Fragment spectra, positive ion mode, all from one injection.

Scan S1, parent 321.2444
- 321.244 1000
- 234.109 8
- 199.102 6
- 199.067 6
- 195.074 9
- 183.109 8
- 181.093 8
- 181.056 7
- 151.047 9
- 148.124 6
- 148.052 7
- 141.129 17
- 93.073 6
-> Ion formula probably C20H33O3+. A better scan would help confirm this. Eluted at 432 s.

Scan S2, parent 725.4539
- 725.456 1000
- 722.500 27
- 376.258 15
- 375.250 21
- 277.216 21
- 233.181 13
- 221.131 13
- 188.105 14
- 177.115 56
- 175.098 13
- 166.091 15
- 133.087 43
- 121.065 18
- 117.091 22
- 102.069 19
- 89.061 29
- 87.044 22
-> Ion formula probably C43H67O5P2+. A better scan would help confirm this. Eluted at 443 s.

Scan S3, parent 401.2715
- 401.270 1000 (C23H38NaO4+ (precursor))
- 399.312 66
- 165.090 40
- 93.070 59 (C7H9+)
-> Ion formula probably C23H38NaO4+. A better scan would help confirm this. Estimated probability 0.75. Eluted at 462 s.

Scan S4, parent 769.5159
- 769.517 1000 (C40H74NaO12+ (precursor))
- 766.556 12
- 401.271 5
- 177.114 6 (C8H17O4+)
- 133.087 11 (C6H13O3+)
-> C40H74NaO12+; most likely C40H74O12 as [M+Na]+. No structure assigned. This ion alone may not settle the call. Estimated probability 0.77. Eluted at 462 s.

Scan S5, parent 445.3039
- 445.302 1000 (C24H42N2NaO4+ (precursor))
- 386.282 45
- 385.282 299 (C22H38N2NaO2+ loss of C2H4O2)
- 362.146 39
- 361.144 33
- 165.094 58
- 109.047 126
- 95.087 48 (C7H11+)
- 81.072 36
-> Ion formula probably C24H42N2NaO4+. Estimated probability 0.56. Eluted at 509 s.
Possible structures for C24H42N2O4 [M+Na]+ (probability): CC(=O)OCC(C)(C)C=NCC1(C)CC(N=CC(C)(C)COC(C)=O)CC(C)(C)C1: 38% | not listed: 62%

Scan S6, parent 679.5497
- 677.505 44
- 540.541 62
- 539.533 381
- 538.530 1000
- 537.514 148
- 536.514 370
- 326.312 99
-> Reads as inorganic or metal-containing ion. Estimated probability 0.80. Eluted at 560 s.

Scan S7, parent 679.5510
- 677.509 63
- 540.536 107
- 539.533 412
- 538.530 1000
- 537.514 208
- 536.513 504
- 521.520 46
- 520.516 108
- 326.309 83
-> Reads as inorganic or metal-containing ion. Estimated probability 0.80. Eluted at 562 s.

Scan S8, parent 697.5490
- 697.549 1000 (C44H73O6+ (precursor))
- 695.533 199
- 694.520 76
- 677.524 16
- 560.518 13
- 416.325 16
- 399.275 14 (C22H39O6+)
- 398.282 45
- 397.279 261 (C26H37O3+)
- 325.265 16
- 324.269 53
- 323.262 311 (C20H35O3+)
- 322.248 15
- 321.247 99
-> Ion formula probably C44H73O6+. A better scan would help confirm this. Estimated probability 0.63. Eluted at 566 s.

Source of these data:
Sample origin: Homo sapiens
MS platform: maXis
Preparation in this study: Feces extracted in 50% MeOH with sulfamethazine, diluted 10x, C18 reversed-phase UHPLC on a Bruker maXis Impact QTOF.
Sample metadata: extract: 50% methanol; clinical group: HIV infection with opioid and methamphetamine addiction; method: C18 RP-UHPLC, Bruker maXis Impact; treatment: with buffer; material: feces
Data set: SEED - HNRC MIBI HIV fecal samples 04042019
Repository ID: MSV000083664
